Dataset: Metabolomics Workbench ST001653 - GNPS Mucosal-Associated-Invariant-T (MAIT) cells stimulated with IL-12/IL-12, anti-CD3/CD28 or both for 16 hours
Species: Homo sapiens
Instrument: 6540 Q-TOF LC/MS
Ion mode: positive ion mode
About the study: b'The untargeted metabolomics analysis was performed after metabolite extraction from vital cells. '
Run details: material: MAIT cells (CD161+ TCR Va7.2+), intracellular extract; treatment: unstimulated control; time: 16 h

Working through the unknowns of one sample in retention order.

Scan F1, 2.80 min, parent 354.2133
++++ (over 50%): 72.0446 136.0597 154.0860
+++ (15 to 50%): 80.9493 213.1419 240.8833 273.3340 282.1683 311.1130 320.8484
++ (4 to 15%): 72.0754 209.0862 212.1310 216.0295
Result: Tentative formulas, best first: C15H32NO8+, score 0.11. Low-mass fragments fit 72.0446 C3H6NO+.

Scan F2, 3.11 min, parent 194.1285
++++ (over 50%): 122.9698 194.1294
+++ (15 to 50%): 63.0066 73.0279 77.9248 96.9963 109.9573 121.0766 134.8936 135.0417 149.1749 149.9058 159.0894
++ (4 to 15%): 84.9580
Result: Unknown.

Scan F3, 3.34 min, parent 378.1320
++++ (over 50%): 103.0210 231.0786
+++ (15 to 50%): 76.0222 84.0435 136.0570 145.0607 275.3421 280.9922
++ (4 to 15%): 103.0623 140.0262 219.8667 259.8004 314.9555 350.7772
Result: Low-mass fragments fit 145.0607 C5H9N2O3+, 84.0435 C4H6NO+.

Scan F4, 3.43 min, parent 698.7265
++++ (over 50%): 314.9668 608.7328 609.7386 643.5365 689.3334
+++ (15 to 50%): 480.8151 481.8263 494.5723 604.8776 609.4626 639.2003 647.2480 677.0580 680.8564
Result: Likely inorganic or metal-containing ion. (p = 0.65)

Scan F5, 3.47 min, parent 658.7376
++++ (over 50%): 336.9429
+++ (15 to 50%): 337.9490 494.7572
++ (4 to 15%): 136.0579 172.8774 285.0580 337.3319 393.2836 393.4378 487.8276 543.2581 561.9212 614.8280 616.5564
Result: Likely inorganic or metal-containing ion. (p = 0.65)

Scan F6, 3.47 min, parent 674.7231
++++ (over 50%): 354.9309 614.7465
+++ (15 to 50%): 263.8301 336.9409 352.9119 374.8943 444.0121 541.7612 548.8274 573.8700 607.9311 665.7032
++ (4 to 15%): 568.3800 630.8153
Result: Likely inorganic or metal-containing ion. (p = 0.65)

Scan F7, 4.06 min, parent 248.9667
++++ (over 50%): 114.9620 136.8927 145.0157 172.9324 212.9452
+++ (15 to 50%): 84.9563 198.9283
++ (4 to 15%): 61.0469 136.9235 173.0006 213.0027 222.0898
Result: Likely inorganic or metal-containing ion. (p = 0.65)

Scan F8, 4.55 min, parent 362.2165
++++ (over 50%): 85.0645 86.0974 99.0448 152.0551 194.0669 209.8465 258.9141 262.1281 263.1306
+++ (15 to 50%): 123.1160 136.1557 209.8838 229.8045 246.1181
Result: Low-mass fragments fit 123.1160 C9H15+, 99.0448 C5H7O2+.

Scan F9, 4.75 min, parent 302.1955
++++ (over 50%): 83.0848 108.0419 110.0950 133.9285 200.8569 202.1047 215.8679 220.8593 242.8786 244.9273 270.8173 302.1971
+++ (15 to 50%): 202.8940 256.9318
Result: Low-mass fragments fit 83.0848 C6H11+.

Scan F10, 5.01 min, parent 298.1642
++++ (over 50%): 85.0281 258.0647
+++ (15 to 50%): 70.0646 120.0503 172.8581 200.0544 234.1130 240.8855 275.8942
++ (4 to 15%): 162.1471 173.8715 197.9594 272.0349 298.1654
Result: Low-mass fragments fit 85.0281 C4H5O2+, 70.0646 C4H8N+.

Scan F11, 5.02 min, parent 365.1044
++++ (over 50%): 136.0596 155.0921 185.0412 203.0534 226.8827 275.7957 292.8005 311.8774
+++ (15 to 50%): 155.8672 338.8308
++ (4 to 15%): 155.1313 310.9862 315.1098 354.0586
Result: Mass differences fit C6H12O6 to 185.0412. Low-mass fragments fit 155.0921 C6H11N4O+.

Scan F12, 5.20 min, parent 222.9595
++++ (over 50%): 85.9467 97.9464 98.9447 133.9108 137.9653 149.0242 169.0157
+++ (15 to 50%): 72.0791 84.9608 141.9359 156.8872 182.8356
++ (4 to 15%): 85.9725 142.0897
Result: Likely inorganic or metal-containing ion. (p = 0.65)

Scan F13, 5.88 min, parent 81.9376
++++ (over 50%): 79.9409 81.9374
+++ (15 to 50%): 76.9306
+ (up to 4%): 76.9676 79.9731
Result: Likely inorganic or metal-containing ion. (p = 0.65)

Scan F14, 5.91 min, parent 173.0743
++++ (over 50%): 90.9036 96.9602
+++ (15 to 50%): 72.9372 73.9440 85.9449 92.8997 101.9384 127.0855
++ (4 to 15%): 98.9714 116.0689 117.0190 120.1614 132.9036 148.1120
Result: Not annotated.

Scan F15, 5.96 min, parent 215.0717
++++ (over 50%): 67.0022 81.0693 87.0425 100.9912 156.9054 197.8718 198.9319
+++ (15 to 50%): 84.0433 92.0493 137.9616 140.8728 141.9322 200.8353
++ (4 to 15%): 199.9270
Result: Low-mass fragments fit 81.0693 C6H9+.
